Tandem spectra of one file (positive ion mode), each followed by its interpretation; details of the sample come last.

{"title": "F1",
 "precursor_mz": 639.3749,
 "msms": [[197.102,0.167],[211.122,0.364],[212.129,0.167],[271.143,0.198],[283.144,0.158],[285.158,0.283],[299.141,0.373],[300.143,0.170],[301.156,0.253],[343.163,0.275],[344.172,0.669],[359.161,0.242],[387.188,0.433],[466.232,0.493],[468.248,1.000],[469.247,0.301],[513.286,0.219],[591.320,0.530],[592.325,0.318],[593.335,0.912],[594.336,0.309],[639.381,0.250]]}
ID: Ion C35H51N4O7+, likely [M+H]+ of C35H50N4O7; structure open. Estimated probability 0.74. Retention 2.9 min.
Annotated peaks: 197.102 = C8H13N4O2+; 211.122 = C14H15N2+; 271.143 = C16H19N2O2+; 285.158 = C17H21N2O2+; 299.141 = C22H19O+; 301.156 = C22H21O+; 343.163 = C19H23N2O4+; 344.172 = C22H22N3O+; 387.188 = C21H27N2O5+; 466.232 = C26H32N3O5+; 468.248 = C26H34N3O5+

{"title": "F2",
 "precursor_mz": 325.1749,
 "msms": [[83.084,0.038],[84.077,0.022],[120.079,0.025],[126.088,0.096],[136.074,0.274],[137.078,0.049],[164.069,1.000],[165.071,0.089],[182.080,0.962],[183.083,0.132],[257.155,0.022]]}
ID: Best ion formula, uncertain: C16H25N2O5+. This scan alone may not settle the call. Estimated probability 0.71. Retention 2.6 min.
Annotated peaks: 136.074 = C8H10NO+; 164.069 = C9H10NO2+; 182.080 = C9H12NO3+

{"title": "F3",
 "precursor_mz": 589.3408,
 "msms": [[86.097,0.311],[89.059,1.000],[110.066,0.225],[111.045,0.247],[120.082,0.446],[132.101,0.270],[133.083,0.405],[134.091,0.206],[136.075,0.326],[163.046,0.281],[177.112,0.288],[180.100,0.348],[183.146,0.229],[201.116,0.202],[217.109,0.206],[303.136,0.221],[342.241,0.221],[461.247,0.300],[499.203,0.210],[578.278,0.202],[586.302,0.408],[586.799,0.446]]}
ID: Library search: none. No formula scored well. By mass alone: 89.059 C4H9O2+, 86.097 C5H12N+. Retention 2.7 min.

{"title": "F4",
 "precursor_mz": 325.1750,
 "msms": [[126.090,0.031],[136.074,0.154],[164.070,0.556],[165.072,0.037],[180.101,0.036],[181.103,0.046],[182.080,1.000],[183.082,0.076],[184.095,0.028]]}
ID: Best ion formula, uncertain: C16H25N2O5+. This scan alone may not settle the call. Estimated probability 0.69. Retention 2.6 min.
Annotated peaks: 136.074 = C8H10NO+; 164.070 = C9H10NO2+; 182.080 = C9H12NO3+

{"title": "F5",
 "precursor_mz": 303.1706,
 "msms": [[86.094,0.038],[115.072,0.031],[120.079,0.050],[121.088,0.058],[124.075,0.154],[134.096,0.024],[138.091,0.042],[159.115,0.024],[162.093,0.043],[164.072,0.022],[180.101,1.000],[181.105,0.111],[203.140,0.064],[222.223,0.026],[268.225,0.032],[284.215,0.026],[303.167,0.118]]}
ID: Best ion formula, uncertain: C17H23N2O3+. Estimated probability 0.53. Retention 2.6 min.
Annotated peaks: 120.079 = C8H10N+; 124.075 = C7H10NO+; 138.091 = C8H12NO+; 180.101 = C10H14NO2+; 303.167 = precursor

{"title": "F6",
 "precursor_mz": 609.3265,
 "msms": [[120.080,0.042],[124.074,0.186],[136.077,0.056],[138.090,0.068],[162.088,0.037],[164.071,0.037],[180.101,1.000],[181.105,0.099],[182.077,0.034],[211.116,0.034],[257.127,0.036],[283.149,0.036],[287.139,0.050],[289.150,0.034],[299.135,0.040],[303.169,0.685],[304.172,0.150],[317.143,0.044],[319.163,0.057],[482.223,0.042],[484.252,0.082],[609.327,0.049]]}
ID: Ion C33H45N4O7+, likely [M+H]+ of C33H44N4O7; structure open. Estimated probability 0.83. Retention 3.0 min.
Candidates for C33H44N4O7 [M+H]+, with the chance of each: CCC1=C(C)C(Cc2[nH]c(Cc3[nH]c(CC4NC(=O)C(C)=C4CCO)c(C)c3CCC(=O)O)c(CCC(=O)O)c2C)NC1=O: 0.30; CC=C1C(=O)NC(Cc2[nH]c(Cc3[nH]c(=CC4NC(=O)C(C)C4CC)c(=CO)c3CCC(=O)O)c(CCC(=O)O)c2C)C1C: 0.04; CCC1C(=O)NC(Cc2[nH]c(Cc3[nH]c(C=C4NC(=O)C(C)C4CC)c(C)c3CCC(=O)O)c(CCC(=O)O)c2C)C1=CO: 0.04; none of these: 0.62
Annotated peaks: 120.080 = C8H10N+; 124.074 = C7H10NO+; 138.090 = C8H12NO+; 180.101 = C10H14NO2+; 303.169 = C17H23N2O3+; 317.143 = C12H21N4O6+; 319.163 = C17H23N2O4+; 482.223 = C26H32N3O6+; 609.327 = precursor

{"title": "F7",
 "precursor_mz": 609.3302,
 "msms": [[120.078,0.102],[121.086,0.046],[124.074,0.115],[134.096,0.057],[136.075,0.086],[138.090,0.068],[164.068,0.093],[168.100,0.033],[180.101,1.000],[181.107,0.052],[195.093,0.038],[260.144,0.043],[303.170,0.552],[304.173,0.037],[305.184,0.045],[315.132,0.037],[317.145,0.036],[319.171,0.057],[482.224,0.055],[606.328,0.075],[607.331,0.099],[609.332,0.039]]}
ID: Ion C33H45N4O7+, likely [M+H]+ of C33H44N4O7; structure open. This scan alone may not settle the call. Estimated probability 0.81. Retention 3.0 min.
Candidates for C33H44N4O7 [M+H]+, with the chance of each: CCC1=C(C)C(Cc2[nH]c(Cc3[nH]c(CC4NC(=O)C(C)=C4CCO)c(C)c3CCC(=O)O)c(CCC(=O)O)c2C)NC1=O: 0.22; CC=C1C(=O)NC(Cc2[nH]c(Cc3[nH]c(=CC4NC(=O)C(C)C4CC)c(=CO)c3CCC(=O)O)c(CCC(=O)O)c2C)C1C: 0.03; CCC1C(=O)NC(Cc2[nH]c(Cc3[nH]c(C=C4NC(=O)C(C)C4CC)c(C)c3CCC(=O)O)c(CCC(=O)O)c2C)C1=CO: 0.03; none of these: 0.72
Annotated peaks: 121.086 = C5H13O3+; 124.074 = C7H10NO+; 134.096 = C9H12N+; 136.075 = C8H10NO+; 138.090 = C8H12NO+; 180.101 = C10H14NO2+; 181.107 = C8H13N4O+; 305.184 = C17H25N2O3+; 319.171 = C15H27O7+; 482.224 = C26H32N3O6+

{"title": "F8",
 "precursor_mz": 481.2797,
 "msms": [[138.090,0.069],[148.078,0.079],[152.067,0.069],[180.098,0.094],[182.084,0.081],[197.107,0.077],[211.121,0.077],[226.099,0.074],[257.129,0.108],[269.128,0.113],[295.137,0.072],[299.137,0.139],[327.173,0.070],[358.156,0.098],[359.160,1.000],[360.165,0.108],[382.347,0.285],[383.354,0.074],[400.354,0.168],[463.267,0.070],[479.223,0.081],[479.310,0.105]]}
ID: Best ion formula, uncertain: C26H41O8+. This scan alone may not settle the call. Some main peaks are unassigned, so the spectrum may be mixed. Retention 3.0 min.

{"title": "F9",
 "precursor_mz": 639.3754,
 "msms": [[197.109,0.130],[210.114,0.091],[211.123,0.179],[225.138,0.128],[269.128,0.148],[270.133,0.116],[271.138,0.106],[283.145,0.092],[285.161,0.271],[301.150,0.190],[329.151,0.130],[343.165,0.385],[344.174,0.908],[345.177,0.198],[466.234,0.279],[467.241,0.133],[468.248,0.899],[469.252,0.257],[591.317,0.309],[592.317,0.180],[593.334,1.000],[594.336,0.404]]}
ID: Ion C35H51N4O7+, likely [M+H]+ of C35H50N4O7; structure open. Estimated probability 0.76. Retention 3.0 min.
Annotated peaks: 211.123 = C14H15N2+; 225.138 = C15H17N2+; 269.128 = C16H17N2O2+; 270.133 = C13H20NO5+; 271.138 = C11H19N4O4+; 283.145 = C22H19+; 285.161 = C22H21+; 301.150 = C12H21N4O5+; 329.151 = C23H21O2+; 344.174 = C22H22N3O+; 466.234 = C26H32N3O5+; 467.241 = C28H35O6+; 468.248 = C26H34N3O5+; 591.317 = C33H43N4O6+; 593.334 = C33H45N4O6+

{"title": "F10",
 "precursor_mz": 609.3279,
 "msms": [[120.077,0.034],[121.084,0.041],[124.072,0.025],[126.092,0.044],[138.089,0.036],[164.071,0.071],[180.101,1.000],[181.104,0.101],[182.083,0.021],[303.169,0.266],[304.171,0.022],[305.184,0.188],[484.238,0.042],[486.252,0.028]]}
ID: Ion C33H45N4O7+, likely [M+H]+ of C33H44N4O7; structure open. Estimated probability 0.83. Retention 3.1 min.
Candidates for C33H44N4O7 [M+H]+, with the chance of each: CCC1=C(C)C(Cc2[nH]c(Cc3[nH]c(CC4NC(=O)C(C)=C4CCO)c(C)c3CCC(=O)O)c(CCC(=O)O)c2C)NC1=O: 0.30; CC=C1C(=O)NC(Cc2[nH]c(Cc3[nH]c(=CC4NC(=O)C(C)C4CC)c(=CO)c3CCC(=O)O)c(CCC(=O)O)c2C)C1C: 0.04; CCC1C(=O)NC(Cc2[nH]c(Cc3[nH]c(C=C4NC(=O)C(C)C4CC)c(C)c3CCC(=O)O)c(CCC(=O)O)c2C)C1=CO: 0.04; none of these: 0.62
Annotated peaks: 121.084 = C5H13O3+; 180.101 = C10H14NO2+; 303.169 = C17H23N2O3+; 305.184 = C17H25N2O3+; 484.238 = C26H34N3O6+

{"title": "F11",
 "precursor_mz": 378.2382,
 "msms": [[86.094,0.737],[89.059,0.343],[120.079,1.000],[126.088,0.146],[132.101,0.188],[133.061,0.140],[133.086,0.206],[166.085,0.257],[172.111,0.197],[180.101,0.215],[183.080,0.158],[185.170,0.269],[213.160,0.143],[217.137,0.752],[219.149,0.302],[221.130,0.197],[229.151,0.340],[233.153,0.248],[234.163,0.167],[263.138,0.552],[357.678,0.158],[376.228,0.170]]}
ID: Ion C20H32N3O4+, likely [M+H]+ of C20H31N3O4; structure open. This scan alone may not settle the call. Estimated probability 0.76. Retention 2.6 min.
Candidates for C20H31N3O4 [M+H]+, with the chance of each: Val-Ile-Phe, CCC(C)C(NC(=O)C(N)C(C)C)C(=O)NC(Cc1ccccc1)C(=O)O: 0.13; Val-Leu-Phe, CC(C)CC(NC(=O)C(N)C(C)C)C(=O)NC(Cc1ccccc1)C(=O)O: 0.11; Phe-Val-Ile, CCC(C)C(NC(=O)C(NC(=O)C(N)Cc1ccccc1)C(C)C)C(=O)O: 0.05; Phe-Val-Leu, CC(C)CC(NC(=O)C(NC(=O)C(N)Cc1ccccc1)C(C)C)C(=O)O: 0.03; none of these: 0.68
Annotated peaks: 86.094 = C5H12N+; 120.079 = C8H10N+; 132.101 = C6H14NO2+; 133.061 = C4H9N2O3+; 166.085 = C9H12NO2+; 172.111 = C12H14N+; 180.101 = C10H14NO2+; 183.080 = C13H11O+; 219.149 = C13H19N2O+; 221.130 = C17H17+; 233.153 = C15H21O2+; 263.138 = C14H19N2O3+

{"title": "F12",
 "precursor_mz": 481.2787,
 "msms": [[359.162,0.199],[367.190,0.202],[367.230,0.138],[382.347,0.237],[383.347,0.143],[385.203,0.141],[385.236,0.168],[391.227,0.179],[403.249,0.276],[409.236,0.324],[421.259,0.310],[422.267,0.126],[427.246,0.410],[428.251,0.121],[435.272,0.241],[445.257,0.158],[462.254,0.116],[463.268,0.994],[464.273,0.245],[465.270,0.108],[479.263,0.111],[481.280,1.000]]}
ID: Ion C26H41O8+, likely [M+H]+ of C26H40O8; structure open. Estimated probability 0.77. Retention 3.0 min.
Annotated peaks: 367.190 = C23H27O4+; 367.230 = C17H35O8+; 385.236 = C24H33O4+; 409.236 = C26H33O4+; 421.259 = C24H37O6+; 427.246 = C26H35O5+; 435.272 = C25H39O6+; 445.257 = C26H37O6+; 463.268 = C26H39O7+; 481.280 = precursor

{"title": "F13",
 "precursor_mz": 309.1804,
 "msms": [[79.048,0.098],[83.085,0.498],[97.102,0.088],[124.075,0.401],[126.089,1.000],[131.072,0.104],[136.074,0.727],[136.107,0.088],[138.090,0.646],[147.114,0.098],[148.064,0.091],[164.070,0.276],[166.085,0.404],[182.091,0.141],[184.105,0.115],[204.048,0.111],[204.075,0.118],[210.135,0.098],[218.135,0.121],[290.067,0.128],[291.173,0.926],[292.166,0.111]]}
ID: Best ion formula, uncertain: C16H25N2O4+. Estimated probability 0.55. Retention 2.6 min.
Annotated peaks: 83.085 = C6H11+; 97.102 = C7H13+; 124.075 = C7H10NO+; 126.089 = C7H12NO+; 136.074 = C8H10NO+; 138.090 = C8H12NO+; 164.070 = C9H10NO2+; 166.085 = C9H12NO2+

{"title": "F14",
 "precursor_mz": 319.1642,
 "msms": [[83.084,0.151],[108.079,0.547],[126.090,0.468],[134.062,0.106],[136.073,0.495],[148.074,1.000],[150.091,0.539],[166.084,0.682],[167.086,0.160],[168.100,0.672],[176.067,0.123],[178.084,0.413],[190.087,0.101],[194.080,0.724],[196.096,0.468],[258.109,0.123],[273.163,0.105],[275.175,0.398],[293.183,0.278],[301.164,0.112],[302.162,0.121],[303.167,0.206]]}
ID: Ion C17H23N2O4+, likely [M+H]+ of C17H22N2O4; structure open. Estimated probability 0.80. Retention 2.8 min.
Annotated peaks: 126.090 = C7H12NO+; 148.074 = C9H10NO+; 150.091 = C9H12NO+; 166.084 = C9H12NO2+; 168.100 = C9H14NO2+; 178.084 = C10H12NO2+; 194.080 = C10H12NO3+; 196.096 = C10H14NO3+; 258.109 = C15H16NO3+; 275.175 = C16H23N2O2+

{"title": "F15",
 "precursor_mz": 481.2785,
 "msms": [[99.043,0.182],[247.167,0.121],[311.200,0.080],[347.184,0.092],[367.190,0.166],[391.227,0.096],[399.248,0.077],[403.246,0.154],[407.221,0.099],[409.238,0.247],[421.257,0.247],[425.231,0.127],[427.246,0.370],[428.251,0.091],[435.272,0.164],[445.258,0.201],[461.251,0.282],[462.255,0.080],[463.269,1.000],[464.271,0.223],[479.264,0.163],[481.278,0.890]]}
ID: Ion C26H41O8+, likely [M+H]+ of C26H40O8; structure open. Estimated probability 0.77. Retention 3.0 min.
Annotated peaks: 99.043 = C5H7O2+; 247.167 = C16H23O2+; 347.184 = C20H27O5+; 367.190 = C23H27O4+; 399.248 = C25H35O4+; 403.246 = C24H35O5+; 409.238 = C26H33O4+; 421.257 = C24H37O6+; 427.246 = C26H35O5+; 435.272 = C25H39O6+; 445.258 = C26H37O6+; 463.269 = C26H39O7+; 481.278 = precursor

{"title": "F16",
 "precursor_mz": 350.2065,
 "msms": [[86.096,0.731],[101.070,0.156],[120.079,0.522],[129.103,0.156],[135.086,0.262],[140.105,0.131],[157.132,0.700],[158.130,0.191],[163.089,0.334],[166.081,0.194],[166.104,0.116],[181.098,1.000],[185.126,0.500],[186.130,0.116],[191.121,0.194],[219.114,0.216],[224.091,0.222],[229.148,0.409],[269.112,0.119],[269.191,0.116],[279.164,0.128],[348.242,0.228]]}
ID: Best ion formula, uncertain: C18H28N3O4+. Estimated probability 0.67. Retention 2.6 min.
Candidates for C18H27N3O4 [M+H]+, with the chance of each: Ala-Leu-Phe, CC(C)CC(NC(=O)C(C)N)C(=O)NC(Cc1ccccc1)C(=O)O: 0.07; Leu-Ala-Phe, CC(C)CC(N)C(=O)NC(C)C(=O)NC(Cc1ccccc1)C(=O)O: 0.07; Ala-Ile-Phe, CCC(C)C(NC(=O)C(C)N)C(=O)NC(Cc1ccccc1)C(=O)O: 0.06; Ile-Ala-Phe, CCC(C)C(N)C(=O)NC(C)C(=O)NC(Cc1ccccc1)C(=O)O: 0.04; none of these: 0.76
Annotated peaks: 86.096 = C5H12N+; 101.070 = C4H9N2O+; 120.079 = C8H10N+; 140.105 = C8H14NO+; 157.132 = C8H17N2O+; 166.081 = C4H12N3O4+; 185.126 = C9H17N2O2+; 219.114 = C17H15+; 224.091 = C11H14NO4+

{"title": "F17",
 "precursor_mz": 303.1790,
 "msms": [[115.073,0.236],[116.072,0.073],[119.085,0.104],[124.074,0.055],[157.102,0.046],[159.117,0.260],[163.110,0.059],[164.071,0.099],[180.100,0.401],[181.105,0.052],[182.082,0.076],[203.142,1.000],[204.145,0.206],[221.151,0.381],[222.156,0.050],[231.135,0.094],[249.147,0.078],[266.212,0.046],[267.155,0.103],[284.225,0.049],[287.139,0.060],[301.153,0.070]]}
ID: Ion C15H27O6+, likely [M+H]+ of C15H26O6; structure open. Estimated probability 0.82. Retention 2.6 min.
Annotated peaks: 115.073 = C6H11O2+; 119.085 = C9H11+; 159.117 = C12H15+; 163.110 = C11H15O+; 203.142 = C14H19O+; 221.151 = C14H21O2+; 231.135 = C15H19O2+; 249.147 = C15H21O3+; 267.155 = C15H23O4+

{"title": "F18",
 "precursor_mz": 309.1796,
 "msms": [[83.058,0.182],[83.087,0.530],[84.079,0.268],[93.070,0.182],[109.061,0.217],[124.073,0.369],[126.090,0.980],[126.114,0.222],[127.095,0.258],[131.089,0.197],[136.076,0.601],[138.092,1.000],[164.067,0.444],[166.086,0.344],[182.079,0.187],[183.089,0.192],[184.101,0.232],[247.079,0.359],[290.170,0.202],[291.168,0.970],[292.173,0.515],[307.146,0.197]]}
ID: Ion C16H25N2O4+, likely [M+H]+ of C16H24N2O4; structure open. Retention 2.7 min.

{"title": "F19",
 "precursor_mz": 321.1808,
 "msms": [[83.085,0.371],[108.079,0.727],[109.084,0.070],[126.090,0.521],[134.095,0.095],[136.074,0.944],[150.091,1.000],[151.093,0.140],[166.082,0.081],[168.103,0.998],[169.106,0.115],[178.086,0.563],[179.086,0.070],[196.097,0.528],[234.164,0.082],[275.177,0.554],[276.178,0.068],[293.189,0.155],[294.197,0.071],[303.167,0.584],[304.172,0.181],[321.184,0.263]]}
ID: Best ion formula, uncertain: C17H25N2O4+. Estimated probability 0.56. Retention 2.8 min.
Annotated peaks: 83.085 = C6H11+; 126.090 = C7H12NO+; 134.095 = C9H12N+; 136.074 = C8H10NO+; 150.091 = C9H12NO+; 178.086 = C10H12NO2+; 179.086 = C14H11+; 196.097 = C10H14NO3+; 303.167 = C17H23N2O3+

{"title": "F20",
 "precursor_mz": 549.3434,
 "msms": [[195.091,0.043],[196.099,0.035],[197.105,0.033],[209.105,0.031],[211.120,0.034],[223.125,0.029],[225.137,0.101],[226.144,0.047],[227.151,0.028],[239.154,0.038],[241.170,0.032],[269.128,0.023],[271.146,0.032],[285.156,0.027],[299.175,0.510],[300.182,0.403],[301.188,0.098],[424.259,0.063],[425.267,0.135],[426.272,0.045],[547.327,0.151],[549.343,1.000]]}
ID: Ion C32H45N4O4+, likely [M+H]+ of C32H44N4O4; structure open. Likely class: Tetrapyrroles and derivatives. This scan alone may not settle the call. Estimated probability 0.85. Retention 3.1 min.
Annotated peaks: 195.091 = C13H11N2+; 197.105 = C13H13N2+; 209.105 = C14H13N2+; 211.120 = C14H15N2+; 225.137 = C15H17N2+; 226.144 = C12H20NO3+; 227.151 = C15H19N2+; 239.154 = C16H19N2+; 241.170 = C16H21N2+; 269.128 = C16H17N2O2+; 271.146 = C21H19+; 299.175 = C18H23N2O2+; 425.267 = C27H37O4+; 549.343 = precursor

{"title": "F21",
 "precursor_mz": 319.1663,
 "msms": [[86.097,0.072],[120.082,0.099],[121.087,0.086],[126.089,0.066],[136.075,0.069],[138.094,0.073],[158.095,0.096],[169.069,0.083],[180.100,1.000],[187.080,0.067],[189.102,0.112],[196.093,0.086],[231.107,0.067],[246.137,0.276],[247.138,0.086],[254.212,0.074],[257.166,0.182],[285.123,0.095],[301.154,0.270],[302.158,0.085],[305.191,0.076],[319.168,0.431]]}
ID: Ion C17H23N2O4+, likely [M+H]+ of C17H22N2O4; structure open. This scan alone may not settle the call. Estimated probability 0.81. Retention 2.7 min.
Annotated peaks: 86.097 = C5H12N+; 136.075 = C8H10NO+; 158.095 = C11H12N+; 180.100 = C10H14NO2+; 189.102 = C11H13N2O+; 285.123 = C16H17N2O3+; 301.154 = C17H21N2O3+

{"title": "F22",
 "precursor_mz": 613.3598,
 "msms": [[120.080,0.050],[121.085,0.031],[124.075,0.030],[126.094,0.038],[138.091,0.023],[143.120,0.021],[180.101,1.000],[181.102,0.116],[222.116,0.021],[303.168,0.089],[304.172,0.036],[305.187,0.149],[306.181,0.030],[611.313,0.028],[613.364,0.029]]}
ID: Best ion formula, uncertain: C33H49N4O7+. Estimated probability 0.70. Retention 3.1 min.
Annotated peaks: 120.080 = C8H10N+; 180.101 = C10H14NO2+; 303.168 = C17H23N2O3+; 305.187 = C22H25O+

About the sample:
Source: Homo sapiens
MS platform: maXis
Material: feces
Clinical group: healthy
Extract: methanol-water (1:1)
Method: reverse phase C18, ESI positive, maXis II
Title: twin study
